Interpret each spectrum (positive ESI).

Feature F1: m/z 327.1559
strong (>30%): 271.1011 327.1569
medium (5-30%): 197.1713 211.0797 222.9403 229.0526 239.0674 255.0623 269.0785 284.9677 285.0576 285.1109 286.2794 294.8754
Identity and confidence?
Tentative composition C20H23O4+. This scan alone may not settle the call. Elutes at 2.4 min.

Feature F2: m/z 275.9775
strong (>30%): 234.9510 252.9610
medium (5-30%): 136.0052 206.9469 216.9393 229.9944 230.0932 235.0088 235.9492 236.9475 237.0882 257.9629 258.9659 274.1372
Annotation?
Reads as inorganic or metal-containing ion. This scan alone may not settle the call. Elutes at 2.9 min.

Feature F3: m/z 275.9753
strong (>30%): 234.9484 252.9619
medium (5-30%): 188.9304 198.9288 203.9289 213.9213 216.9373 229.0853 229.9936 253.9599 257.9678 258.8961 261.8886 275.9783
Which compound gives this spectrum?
Reads as inorganic or metal-containing ion. This scan alone may not settle the call. Elutes at 2.8 min.

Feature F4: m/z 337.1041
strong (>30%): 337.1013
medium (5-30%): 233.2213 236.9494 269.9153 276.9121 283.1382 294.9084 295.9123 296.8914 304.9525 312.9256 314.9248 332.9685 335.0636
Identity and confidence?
Tentative composition C18H18NaO5+. This scan alone may not settle the call. Much of the strong signal is not assigned to this ion. Elutes at 2.7 min.

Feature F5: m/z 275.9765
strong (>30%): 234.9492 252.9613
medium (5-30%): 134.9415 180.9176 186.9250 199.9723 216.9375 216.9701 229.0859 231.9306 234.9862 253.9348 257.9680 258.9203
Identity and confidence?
Reads as inorganic or metal-containing ion. This scan alone may not settle the call. Elutes at 3.0 min.

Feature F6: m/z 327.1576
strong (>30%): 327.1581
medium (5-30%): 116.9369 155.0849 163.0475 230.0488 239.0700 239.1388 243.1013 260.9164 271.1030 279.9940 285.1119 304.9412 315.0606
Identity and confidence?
Ion formula C20H23O4+; adduct and structure open. This scan alone may not settle the call. Elutes at 1.8 min.

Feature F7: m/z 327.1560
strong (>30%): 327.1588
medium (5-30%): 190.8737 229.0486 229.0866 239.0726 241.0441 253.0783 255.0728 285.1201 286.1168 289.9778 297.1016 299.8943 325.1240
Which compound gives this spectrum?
Tentative composition C20H23O4+. This scan alone may not settle the call. Elutes at 1.7 min.

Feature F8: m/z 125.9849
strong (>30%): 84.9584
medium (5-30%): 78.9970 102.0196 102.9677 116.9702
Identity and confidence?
Reads as calcium adduct ion (CaC3H4NO2+). Elutes at 1.8 min.

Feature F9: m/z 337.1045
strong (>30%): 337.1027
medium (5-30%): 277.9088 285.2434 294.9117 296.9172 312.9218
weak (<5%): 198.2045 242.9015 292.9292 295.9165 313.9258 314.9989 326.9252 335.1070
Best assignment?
Tentative composition C18H18NaO5+. This scan alone may not settle the call. Elutes at 2.7 min.

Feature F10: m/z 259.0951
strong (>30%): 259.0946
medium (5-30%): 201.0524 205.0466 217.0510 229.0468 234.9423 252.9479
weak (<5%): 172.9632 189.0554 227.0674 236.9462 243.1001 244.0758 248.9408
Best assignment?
Ion formula C15H15O4+; adduct and structure open. This scan alone may not settle the call. Elutes at 2.5 min.

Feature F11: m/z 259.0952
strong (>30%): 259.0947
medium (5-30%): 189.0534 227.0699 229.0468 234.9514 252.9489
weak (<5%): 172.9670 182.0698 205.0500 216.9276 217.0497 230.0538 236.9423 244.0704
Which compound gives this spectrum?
Ion formula C15H15O4+; adduct and structure open. This scan alone may not settle the call. Elutes at 2.5 min.

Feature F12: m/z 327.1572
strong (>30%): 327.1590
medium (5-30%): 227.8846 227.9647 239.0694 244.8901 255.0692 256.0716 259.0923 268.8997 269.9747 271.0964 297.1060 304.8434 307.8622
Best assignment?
Ion formula C20H23O4+; adduct and structure open. This scan alone may not settle the call. Elutes at 2.6 min.

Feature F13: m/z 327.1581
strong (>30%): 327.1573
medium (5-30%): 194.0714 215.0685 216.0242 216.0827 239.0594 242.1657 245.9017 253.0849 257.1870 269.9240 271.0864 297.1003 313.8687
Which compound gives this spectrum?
Ion formula C20H23O4+; adduct and structure open. This scan alone may not settle the call. Elutes at 2.6 min.

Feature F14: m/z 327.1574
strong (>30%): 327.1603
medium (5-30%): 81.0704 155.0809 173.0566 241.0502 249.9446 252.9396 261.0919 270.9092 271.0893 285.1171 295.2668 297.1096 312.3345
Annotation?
Tentative composition C20H23O4+. This scan alone may not settle the call. Elutes at 2.6 min.

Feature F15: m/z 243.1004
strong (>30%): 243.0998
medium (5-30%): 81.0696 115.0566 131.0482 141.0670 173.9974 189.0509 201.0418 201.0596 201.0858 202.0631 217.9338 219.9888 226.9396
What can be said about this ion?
Ion formula C15H15O3+; adduct and structure open. This scan alone may not settle the call. Elutes at 2.6 min.

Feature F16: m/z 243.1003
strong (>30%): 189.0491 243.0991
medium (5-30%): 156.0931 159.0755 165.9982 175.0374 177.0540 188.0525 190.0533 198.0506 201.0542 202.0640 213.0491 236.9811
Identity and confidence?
Ion formula C15H15O3+; adduct and structure open. This scan alone may not settle the call. Much of the strong signal is not assigned to this ion. Elutes at 2.5 min.

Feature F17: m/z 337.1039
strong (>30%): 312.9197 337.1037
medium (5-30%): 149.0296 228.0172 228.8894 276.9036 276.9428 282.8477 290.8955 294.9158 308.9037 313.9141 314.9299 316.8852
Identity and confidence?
Tentative composition C18H18NaO5+. This scan alone may not settle the call. Much of the strong signal is not assigned to this ion. Elutes at 2.7 min.

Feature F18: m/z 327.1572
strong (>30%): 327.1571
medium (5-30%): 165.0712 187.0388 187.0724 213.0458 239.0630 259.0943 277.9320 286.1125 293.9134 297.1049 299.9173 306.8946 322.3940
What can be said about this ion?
Tentative composition C20H23O4+. This scan alone may not settle the call. Elutes at 1.8 min.

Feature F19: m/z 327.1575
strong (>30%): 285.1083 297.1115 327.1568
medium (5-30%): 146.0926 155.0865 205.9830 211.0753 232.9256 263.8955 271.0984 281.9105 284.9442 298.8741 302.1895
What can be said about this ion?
Ion formula C20H23O4+; adduct and structure open. This scan alone may not settle the call. Much of the strong signal is not assigned to this ion. Elutes at 1.8 min.

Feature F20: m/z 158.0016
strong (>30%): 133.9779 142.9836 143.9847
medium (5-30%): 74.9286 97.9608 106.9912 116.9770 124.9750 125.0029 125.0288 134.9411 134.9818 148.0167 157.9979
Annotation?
Reads as inorganic or metal-containing ion. Elutes at 1.9 min.

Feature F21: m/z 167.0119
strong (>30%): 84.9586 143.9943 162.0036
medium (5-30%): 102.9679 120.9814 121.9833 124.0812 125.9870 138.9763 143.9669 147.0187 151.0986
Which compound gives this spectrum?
Reads as inorganic or metal-containing ion. Elutes at 2.8 min.

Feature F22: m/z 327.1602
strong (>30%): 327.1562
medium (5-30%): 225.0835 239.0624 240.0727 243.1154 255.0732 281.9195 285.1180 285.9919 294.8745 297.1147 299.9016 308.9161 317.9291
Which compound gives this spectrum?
Ion formula C20H23O4+; adduct and structure open. This scan alone may not settle the call. Much of the strong signal is not assigned to this ion. Elutes at 2.4 min.

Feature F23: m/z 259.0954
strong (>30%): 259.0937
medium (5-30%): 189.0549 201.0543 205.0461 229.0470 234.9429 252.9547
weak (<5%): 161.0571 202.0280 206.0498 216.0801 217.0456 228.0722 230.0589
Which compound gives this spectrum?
Tentative composition C15H15O4+. Elutes at 3.0 min.

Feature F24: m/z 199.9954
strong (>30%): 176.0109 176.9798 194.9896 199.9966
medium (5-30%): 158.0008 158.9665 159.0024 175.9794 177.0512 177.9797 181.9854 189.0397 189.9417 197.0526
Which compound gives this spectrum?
Precursor loses H2O to 181.9854. No formula scored well. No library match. Elutes at 2.8 min.

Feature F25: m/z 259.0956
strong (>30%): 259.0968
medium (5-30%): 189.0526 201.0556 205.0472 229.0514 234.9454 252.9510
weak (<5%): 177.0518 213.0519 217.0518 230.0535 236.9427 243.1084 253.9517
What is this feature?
Tentative composition C15H15O4+. Elutes at 1.9 min.

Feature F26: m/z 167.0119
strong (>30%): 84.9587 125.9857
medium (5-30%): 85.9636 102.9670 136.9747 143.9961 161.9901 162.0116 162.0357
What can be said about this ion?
Reads as inorganic or metal-containing ion. Elutes at 2.9 min.

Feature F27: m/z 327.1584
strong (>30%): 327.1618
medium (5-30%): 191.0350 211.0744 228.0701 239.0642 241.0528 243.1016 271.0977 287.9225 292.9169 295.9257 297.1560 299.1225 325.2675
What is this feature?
Tentative composition C20H23O4+. Elutes at 2.4 min.

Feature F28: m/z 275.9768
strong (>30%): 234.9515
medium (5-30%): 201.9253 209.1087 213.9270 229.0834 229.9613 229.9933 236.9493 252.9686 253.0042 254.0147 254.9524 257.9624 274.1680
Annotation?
Reads as inorganic or metal-containing ion. This scan alone may not settle the call. Elutes at 3.0 min.

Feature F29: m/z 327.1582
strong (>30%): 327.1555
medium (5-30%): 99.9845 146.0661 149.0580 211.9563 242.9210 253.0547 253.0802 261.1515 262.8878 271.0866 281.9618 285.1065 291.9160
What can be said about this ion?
Tentative composition C20H23O4+. This scan alone may not settle the call. Much of the strong signal is not assigned to this ion. Elutes at 2.6 min.

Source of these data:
Species: Citrus sinensis
MS platform: maXis 4G
Preparation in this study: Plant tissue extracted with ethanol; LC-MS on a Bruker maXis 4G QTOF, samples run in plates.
Hlb disease rating: 5
Strain: Valencia
Genotype: rootstock: Swingle
Material: Leaf
Data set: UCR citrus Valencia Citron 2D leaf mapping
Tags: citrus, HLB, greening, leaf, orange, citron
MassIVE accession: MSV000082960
